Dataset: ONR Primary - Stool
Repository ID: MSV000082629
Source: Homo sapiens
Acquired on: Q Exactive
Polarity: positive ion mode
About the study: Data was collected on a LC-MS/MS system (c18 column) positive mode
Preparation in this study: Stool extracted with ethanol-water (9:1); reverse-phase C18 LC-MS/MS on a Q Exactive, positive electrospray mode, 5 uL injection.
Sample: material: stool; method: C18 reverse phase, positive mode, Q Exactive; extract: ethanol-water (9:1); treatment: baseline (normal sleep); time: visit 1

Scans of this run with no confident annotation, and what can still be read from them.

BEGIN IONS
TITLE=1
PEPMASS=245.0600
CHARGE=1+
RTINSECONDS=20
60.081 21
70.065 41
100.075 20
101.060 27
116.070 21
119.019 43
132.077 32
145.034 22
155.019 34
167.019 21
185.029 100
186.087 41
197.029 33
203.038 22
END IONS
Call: By mass alone: 116.070 C5H10NO2+, 101.060 C5H9O2+, 100.075 C5H10NO+, 70.065 C4H8N+, 60.081 C3H10N+.

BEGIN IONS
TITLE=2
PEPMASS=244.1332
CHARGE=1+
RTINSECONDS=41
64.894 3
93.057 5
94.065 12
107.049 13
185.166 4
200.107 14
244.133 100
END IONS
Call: Ion formula probably C15H18NO2+.
Peak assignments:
- 244.133 C15H18NO2+ precursor
- 200.107 C13H14NO+
- 107.049 C7H7O+
- 94.065 C6H8N+
- 93.057 C6H7N+•

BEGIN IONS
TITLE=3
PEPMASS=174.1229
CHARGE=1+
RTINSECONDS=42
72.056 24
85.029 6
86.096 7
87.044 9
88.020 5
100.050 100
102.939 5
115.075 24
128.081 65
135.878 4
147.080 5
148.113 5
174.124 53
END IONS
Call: C7H16N3O2+; most likely C7H15N3O2 as [M+H]+. No structure assigned. A better scan would help confirm this.
Peak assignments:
- 174.124 C7H16N3O2+ precursor
- 128.081 C5H10N3O+
- 115.075 C6H11O2+
- 100.050 C3H6N3O+
- 87.044 C4H7O2+
- 86.096 C5H12N+
- 85.029 C4H5O2+
Structure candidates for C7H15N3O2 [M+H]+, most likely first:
- 10% 5-ethoxy-4-ethyl-1-methyl-1,2,4-triazolidin-3-one, CCOC1N(C)NC(=O)N1CC
- 4% 5-ethoxy-4-ethyl-2-methyl-3H-1,2,4-triazol-3-ol, CCOC1=NN(C)C(O)N1CC
- 3% methyl 2-methylimino-2-(2-propan-2-ylhydrazinyl)acetate, CN=C(NNC(C)C)C(=O)OC
- 83% other

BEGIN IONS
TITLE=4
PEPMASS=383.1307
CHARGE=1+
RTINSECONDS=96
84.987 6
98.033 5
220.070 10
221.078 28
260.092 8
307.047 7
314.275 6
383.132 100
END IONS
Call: Ion formula probably C16H24NaO9+.
Peak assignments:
- 383.132 C16H24NaO9+ precursor
- 221.078 C10H14NaO4+
- 220.070 C10H13NaO4+•

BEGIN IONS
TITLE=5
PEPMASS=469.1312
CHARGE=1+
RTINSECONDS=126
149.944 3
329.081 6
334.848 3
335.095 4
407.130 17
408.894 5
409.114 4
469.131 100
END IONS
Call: Ion formula probably C19H26NaO12+.

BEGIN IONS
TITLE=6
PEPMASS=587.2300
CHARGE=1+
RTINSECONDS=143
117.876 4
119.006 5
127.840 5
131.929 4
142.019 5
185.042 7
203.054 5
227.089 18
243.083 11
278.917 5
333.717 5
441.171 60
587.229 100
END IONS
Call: C25H40NaO14+; most likely C25H40O14 as [M+Na]+. No structure assigned.

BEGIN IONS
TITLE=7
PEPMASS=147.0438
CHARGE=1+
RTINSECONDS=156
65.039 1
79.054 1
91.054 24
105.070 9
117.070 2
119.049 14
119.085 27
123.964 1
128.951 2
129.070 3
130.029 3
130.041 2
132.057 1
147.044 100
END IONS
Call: Ion formula C9H7O2+; adduct and structure open.

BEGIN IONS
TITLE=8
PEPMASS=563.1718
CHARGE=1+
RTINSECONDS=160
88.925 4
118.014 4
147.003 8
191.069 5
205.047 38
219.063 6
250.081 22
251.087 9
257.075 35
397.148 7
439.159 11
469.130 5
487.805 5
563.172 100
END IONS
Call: Ion formula probably C25H32NaO13+.
Peak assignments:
- 563.172 C25H32NaO13+ precursor
- 469.130 C19H26NaO12+
- 439.159 C21H27O10+
- 397.148 C17H26NaO9+
- 250.081 C11H15NaO5+•
- 219.063 C10H12NaO4+
- 205.047 C9H10NaO4+

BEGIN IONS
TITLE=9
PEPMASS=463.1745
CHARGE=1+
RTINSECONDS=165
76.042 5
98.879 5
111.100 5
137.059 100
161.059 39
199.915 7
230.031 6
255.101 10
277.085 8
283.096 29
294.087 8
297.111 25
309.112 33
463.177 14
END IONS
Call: Ion formula probably C27H27O7+. This ion alone may not settle the call.
Peak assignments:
- 463.177 C27H27O7+ precursor
- 309.112 C19H17O4+
- 297.111 C18H17O4+
- 283.096 C17H15O4+
- 277.085 C18H13O3+
- 255.101 C16H15O3+
- 161.059 C10H9O2+
- 137.059 C8H9O2+

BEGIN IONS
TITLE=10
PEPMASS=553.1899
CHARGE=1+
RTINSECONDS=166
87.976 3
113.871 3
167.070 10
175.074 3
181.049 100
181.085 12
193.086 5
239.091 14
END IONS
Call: Ion formula probably C26H33O13+.
Peak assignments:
- 239.091 C12H15O5+
- 193.086 C11H13O3+
- 181.085 C10H13O3+
- 181.049 C9H9O4+
- 167.070 C9H11O3+

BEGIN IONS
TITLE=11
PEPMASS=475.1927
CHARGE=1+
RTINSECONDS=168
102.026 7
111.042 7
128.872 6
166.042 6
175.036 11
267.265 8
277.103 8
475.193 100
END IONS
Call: Ion formula probably C23H32NaO9+.

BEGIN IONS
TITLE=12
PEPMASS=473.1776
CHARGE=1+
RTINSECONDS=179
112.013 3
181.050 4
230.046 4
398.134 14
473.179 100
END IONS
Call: Ion formula probably C23H30NaO9+.
Peak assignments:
- 473.179 C23H30NaO9+ precursor
- 398.134 C20H23NaO7+•
- 181.050 C9H9O4+

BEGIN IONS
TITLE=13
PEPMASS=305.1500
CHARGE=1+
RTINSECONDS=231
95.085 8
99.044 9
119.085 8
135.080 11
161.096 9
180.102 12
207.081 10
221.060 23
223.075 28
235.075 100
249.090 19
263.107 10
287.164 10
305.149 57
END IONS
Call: By mass alone: 135.080 C9H11O+, 119.085 C9H11+, 99.044 C5H7O2+, 95.085 C7H11+.

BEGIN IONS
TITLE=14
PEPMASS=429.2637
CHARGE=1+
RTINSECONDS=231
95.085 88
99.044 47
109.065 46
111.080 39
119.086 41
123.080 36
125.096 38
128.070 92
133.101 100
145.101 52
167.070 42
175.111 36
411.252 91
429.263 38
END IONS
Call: Ion formula probably C26H37O5+.
Peak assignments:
- 429.263 C26H37O5+ precursor
- 411.252 C26H35O4+
- 175.111 C12H15O+
- 167.070 C9H11O3+
- 145.101 C11H13+
- 133.101 C10H13+
- 125.096 C8H13O+
- 123.080 C8H11O+
- 119.086 C9H11+
- 111.080 C7H11O+
- 109.065 C7H9O+
- 99.044 C5H7O2+
- 95.085 C7H11+

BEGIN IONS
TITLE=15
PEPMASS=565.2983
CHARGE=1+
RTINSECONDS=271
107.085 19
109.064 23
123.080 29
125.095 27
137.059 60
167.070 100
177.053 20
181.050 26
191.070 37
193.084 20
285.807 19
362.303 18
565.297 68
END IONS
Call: By mass alone: 167.070 C9H11O3+, 123.080 C8H11O+, 109.064 C7H9O+, 107.085 C8H11+.

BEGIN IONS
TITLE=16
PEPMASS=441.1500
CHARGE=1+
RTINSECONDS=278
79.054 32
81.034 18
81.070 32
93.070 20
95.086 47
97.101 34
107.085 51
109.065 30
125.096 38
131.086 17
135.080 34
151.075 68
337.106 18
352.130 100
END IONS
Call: By mass alone: 151.075 C9H11O2+, 135.080 C9H11O+, 131.086 C10H11+, 125.096 C8H13O+, 109.065 C7H9O+, 107.085 C8H11+, 97.101 C7H13+, 95.086 C7H11+, 93.070 C7H9+, 81.070 C6H9+, 81.034 C5H5O+, 79.054 C6H7+. Tentative formulas, best first: C22H26NaO8+ (score 0.15, explains 96%).

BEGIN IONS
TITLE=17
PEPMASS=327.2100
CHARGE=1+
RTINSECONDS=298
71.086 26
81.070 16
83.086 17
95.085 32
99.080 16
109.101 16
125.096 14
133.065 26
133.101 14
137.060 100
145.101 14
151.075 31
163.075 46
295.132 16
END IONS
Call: By mass alone: 145.101 C11H13+, 137.060 C8H9O2+, 133.101 C10H13+, 125.096 C8H13O+, 109.101 C8H13+, 99.080 C6H11O+, 95.085 C7H11+, 83.086 C6H11+, 81.070 C6H9+, 71.086 C5H11+. Tentative formulas, best first: C17H31N2O2S+ (score 0.17, explains 96%).

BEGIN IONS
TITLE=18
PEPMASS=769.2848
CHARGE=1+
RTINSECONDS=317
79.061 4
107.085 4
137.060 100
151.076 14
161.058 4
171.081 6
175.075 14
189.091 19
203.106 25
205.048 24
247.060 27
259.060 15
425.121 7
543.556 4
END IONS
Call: By mass alone: 151.076 C9H11O2+, 137.060 C8H9O2+.

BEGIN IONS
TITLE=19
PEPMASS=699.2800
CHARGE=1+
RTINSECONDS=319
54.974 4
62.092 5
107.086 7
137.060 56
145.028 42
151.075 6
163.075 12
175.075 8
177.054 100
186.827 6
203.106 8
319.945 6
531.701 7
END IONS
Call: Tentative formulas, best first: C30H52O14PS+ (score 0.73, explains 85%); C40H43O11+ (score 0.19, explains 76%); C41H39N4O7+ (score 0.08, explains 76%). The first would be C30H51O14PS as [M+H]+. Assuming C30H52O14PS+: fragment formulas: 203.106 C13H15O2+, 177.054 C10H9O3+, 175.075 C11H11O2+, 163.075 C10H11O2+, 151.075 C9H11O2+, 145.028 C9H5O2+, 137.060 C8H9O2+, 107.086 C8H11+.

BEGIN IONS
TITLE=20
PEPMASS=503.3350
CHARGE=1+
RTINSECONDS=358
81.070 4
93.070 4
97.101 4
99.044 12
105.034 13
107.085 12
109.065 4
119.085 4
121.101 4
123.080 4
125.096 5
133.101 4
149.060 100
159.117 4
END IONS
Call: Ion formula C30H47O6+; adduct and structure open. A better scan would help confirm this.
Peak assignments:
- 159.117 C12H15+
- 149.060 C9H9O2+
- 133.101 C10H13+
- 125.096 C8H13O+
- 121.101 C9H13+
- 119.085 C9H11+
- 109.065 C7H9O+
- 107.085 C8H11+
- 105.034 C7H5O+
- 99.044 C5H7O2+
- 93.070 C7H9+
- 81.070 C6H9+

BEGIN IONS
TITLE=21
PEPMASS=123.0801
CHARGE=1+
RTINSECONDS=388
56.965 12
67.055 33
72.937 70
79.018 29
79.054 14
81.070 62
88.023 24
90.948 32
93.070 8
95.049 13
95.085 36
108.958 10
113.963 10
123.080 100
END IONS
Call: C8H11O+; most likely C8H10O as [M+H]+. No structure assigned.
Peak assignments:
- 123.080 C8H11O+ precursor
- 95.085 C7H11+
- 95.049 C6H7O+
- 93.070 C7H9+
- 81.070 C6H9+
- 79.054 C6H7+
- 79.018 C5H3O+
- 67.055 C5H7+

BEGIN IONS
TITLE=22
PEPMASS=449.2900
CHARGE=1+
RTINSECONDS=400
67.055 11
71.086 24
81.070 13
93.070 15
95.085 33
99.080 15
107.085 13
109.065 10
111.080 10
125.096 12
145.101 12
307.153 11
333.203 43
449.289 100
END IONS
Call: By mass alone: 145.101 C11H13+, 125.096 C8H13O+, 111.080 C7H11O+, 109.065 C7H9O+, 107.085 C8H11+, 99.080 C6H11O+, 95.085 C7H11+, 93.070 C7H9+, 81.070 C6H9+, 71.086 C5H11+, 67.055 C5H7+.

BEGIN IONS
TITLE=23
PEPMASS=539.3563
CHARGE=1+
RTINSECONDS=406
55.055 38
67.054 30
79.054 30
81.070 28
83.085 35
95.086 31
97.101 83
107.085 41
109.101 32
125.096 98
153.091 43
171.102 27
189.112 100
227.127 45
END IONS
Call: Ion formula probably C30H51O8+.
Peak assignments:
- 227.127 C12H19O4+
- 189.112 C9H17O4+
- 171.102 C9H15O3+
- 153.091 C9H13O2+
- 125.096 C8H13O+
- 109.101 C8H13+
- 107.085 C8H11+
- 97.101 C7H13+
- 95.086 C7H11+
- 83.085 C6H11+
- 81.070 C6H9+
- 79.054 C6H7+
- 67.054 C5H7+
- 55.055 C4H7+
